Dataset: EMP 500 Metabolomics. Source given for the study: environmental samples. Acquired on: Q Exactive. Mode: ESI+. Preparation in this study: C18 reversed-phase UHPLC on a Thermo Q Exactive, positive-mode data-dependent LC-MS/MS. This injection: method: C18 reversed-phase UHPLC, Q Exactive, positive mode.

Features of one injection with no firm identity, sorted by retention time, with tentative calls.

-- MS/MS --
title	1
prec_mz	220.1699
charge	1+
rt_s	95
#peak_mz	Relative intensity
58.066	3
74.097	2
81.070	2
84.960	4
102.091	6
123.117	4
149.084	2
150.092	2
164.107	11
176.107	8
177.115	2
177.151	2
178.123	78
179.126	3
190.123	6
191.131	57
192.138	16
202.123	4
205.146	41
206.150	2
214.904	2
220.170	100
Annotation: Likely formula C14H21NO ([M+H]+, ion C14H22NO+).
Annotated peaks: m/z 220.170 C14H22NO+ precursor; m/z 205.146 C13H19NO+•; m/z 192.138 C12H18NO+ (C2H4 lost); m/z 191.131 C12H17NO+•; m/z 190.123 C12H16NO+ (C2H6 lost); m/z 178.123 C11H16NO+ (C3H6 lost); m/z 176.107 C11H14NO+ (C3H8 lost); m/z 164.107 C10H14NO+ (C4H8 lost); m/z 123.117 C9H15+ (C5H7NO lost); m/z 102.091 C5H12NO+; m/z 58.066 C3H8N+

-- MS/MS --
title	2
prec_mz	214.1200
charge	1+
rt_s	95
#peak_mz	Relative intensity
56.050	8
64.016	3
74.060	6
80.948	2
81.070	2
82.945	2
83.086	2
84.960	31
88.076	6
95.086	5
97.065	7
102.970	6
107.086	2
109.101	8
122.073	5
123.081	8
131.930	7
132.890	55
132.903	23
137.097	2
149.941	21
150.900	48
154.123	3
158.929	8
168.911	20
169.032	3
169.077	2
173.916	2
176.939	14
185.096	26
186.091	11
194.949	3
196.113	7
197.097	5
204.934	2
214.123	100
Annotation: Small ions: 109.101 C8H13+, 95.086 C7H11+, 88.076 C4H10NO+, 74.060 C3H8NO+, 56.050 C3H6N+.

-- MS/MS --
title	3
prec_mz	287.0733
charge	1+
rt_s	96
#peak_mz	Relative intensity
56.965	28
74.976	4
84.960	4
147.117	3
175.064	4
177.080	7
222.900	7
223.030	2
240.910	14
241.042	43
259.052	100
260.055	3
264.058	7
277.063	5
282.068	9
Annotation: Reads as metal adduct ion.

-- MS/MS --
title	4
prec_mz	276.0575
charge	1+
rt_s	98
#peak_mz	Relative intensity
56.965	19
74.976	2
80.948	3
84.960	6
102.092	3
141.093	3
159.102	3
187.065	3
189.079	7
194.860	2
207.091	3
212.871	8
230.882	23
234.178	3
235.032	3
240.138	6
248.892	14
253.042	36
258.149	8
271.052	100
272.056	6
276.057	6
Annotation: Reads as calcium adduct ion (CaC9H18NO4S+).

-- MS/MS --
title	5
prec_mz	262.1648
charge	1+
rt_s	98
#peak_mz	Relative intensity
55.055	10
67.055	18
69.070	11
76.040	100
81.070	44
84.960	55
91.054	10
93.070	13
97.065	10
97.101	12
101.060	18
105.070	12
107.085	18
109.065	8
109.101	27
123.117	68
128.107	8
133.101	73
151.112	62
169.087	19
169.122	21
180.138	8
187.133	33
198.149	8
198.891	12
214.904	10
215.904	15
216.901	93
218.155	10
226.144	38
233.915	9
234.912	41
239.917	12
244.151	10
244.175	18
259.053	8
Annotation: Tentative composition C12H24NO5+.
Annotated peaks: m/z 226.144 C12H20NO3+ (2 H2O lost); m/z 198.149 C11H20NO2+ (CH2O2 + H2O lost); m/z 187.133 C10H19O3+ (C2H5NO2 lost); m/z 180.138 C11H18NO+ (CH6O4 lost); m/z 169.122 C10H17O2+ (C2H7NO3 lost); m/z 169.087 C9H13O3+ (C3H11NO2 lost); m/z 151.112 C10H15O+; m/z 133.101 C10H13+; m/z 128.107 C7H14NO+; m/z 123.117 C9H15+; m/z 109.101 C8H13+; m/z 109.065 C7H9O+; m/z 107.085 C8H11+; m/z 105.070 C8H9+; m/z 101.060 C5H9O2+; m/z 97.101 C7H13+; m/z 97.065 C6H9O+; m/z 93.070 C7H9+; m/z 91.054 C7H7+; m/z 81.070 C6H9+; m/z 76.040 C2H6NO2+; m/z 69.070 C5H9+; m/z 67.055 C5H7+; m/z 55.055 C4H7+

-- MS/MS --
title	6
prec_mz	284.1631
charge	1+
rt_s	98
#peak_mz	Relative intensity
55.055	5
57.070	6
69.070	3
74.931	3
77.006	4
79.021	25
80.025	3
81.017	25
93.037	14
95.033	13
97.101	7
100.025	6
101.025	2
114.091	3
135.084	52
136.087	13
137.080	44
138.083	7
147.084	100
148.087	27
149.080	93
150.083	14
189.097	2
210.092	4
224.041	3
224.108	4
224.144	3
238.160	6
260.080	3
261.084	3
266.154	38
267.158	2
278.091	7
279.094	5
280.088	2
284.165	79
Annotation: Tentative composition C18H22NO2+. Much of the strong signal is not assigned to this ion.

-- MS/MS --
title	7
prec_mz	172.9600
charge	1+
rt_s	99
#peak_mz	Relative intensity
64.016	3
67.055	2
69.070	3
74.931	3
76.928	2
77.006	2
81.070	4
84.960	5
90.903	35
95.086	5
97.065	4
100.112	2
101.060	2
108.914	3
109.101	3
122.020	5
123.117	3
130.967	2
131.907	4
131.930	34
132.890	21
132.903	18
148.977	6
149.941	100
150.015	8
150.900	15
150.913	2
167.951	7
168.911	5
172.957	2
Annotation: Reads as inorganic or metal-containing ion.

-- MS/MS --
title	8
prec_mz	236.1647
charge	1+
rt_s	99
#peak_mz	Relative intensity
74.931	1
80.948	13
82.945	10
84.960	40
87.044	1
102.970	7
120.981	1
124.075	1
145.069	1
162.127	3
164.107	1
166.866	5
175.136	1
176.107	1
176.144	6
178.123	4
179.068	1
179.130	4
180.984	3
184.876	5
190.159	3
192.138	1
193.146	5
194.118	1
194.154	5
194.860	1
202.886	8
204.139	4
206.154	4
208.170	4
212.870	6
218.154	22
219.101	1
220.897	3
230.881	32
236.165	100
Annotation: Tentative composition C14H22NO2+.

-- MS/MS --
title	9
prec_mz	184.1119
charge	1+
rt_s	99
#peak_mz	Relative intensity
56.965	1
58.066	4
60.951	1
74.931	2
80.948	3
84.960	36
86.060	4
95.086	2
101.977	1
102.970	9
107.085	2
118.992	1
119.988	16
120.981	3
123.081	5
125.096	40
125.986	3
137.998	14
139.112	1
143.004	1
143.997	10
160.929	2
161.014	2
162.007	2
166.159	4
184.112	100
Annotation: Tentative composition C13H14N+. A better scan would help confirm this. Much of the strong signal is not assigned to this ion.

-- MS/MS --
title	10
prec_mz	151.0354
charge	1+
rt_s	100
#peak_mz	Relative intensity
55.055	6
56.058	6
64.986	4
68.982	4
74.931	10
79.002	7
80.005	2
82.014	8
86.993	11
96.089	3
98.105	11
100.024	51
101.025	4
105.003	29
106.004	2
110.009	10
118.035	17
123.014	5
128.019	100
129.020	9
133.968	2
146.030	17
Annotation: Reads as magnesium adduct ion (MgC5H7N2O2+). A better scan would help confirm this.

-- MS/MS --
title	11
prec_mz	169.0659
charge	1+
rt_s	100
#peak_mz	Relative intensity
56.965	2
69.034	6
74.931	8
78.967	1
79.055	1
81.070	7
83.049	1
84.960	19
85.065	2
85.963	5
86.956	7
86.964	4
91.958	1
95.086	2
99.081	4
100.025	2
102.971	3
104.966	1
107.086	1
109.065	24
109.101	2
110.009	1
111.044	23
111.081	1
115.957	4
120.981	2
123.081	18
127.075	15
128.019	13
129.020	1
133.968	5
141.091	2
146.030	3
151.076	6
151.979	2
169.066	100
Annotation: Tentative composition C7H14NaOS+. This ion alone may not settle the call.

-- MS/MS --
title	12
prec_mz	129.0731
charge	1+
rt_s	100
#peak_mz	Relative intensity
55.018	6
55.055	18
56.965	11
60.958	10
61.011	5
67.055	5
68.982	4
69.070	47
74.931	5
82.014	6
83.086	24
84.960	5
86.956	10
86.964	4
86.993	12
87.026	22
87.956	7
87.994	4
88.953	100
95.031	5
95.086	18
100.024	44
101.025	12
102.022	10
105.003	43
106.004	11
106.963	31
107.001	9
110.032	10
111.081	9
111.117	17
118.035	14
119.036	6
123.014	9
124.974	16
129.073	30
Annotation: Tentative composition C7H13S+. Much of the strong signal is not assigned to this ion.

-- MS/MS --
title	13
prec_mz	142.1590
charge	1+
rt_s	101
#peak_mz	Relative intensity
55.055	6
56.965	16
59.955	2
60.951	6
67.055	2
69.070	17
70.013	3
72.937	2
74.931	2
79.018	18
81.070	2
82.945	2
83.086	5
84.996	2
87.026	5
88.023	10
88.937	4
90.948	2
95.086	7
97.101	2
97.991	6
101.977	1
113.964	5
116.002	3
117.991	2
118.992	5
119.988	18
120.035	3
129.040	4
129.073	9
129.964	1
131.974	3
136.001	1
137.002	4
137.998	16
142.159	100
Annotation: Composition C9H20N+; not identified further.

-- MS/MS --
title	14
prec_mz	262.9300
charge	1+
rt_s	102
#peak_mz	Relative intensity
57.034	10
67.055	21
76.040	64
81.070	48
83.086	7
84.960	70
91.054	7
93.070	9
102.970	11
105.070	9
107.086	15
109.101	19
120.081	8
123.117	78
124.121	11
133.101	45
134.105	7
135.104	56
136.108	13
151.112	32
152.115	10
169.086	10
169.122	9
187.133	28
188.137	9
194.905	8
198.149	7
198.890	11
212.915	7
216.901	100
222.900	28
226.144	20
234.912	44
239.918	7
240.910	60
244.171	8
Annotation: Reads as inorganic or metal-containing ion. A better scan would help confirm this.

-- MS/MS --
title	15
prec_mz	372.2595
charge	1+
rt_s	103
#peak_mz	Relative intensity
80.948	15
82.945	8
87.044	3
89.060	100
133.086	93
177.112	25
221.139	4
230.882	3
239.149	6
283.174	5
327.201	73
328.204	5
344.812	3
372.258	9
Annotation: Likely formula C16H34O8 ([M+NH4]+, ion C16H38NO8+). Likely class: Organooxygen compounds.
Chance of each structure for C16H34O8 [M+NH4]+: CCOCCOCCOCCOCCOCCOCCOCCO 0.30; CCC(O)COCCOCCOCCOCCOCCOCCO 0.05; none of these 0.65
Annotated peaks: m/z 372.258 C16H38NO8+ precursor; m/z 327.201 C14H31O8+ (C2H7N lost); m/z 283.174 C12H27O7+ (C4H11NO lost); m/z 239.149 C10H23O6+; m/z 177.112 C8H17O4+; m/z 133.086 C6H13O3+; m/z 89.060 C4H9O2+

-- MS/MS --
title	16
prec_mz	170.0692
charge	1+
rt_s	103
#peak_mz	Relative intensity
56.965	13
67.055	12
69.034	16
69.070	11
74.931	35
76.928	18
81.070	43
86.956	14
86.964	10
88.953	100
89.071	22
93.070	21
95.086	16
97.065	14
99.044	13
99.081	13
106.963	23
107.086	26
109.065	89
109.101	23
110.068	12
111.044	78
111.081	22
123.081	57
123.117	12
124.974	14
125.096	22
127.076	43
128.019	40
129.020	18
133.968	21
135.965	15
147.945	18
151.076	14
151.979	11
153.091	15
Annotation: Small ions: 107.086 C8H11+, 93.070 C7H9+, 89.071 C3H9N2O+, 67.055 C5H7+.
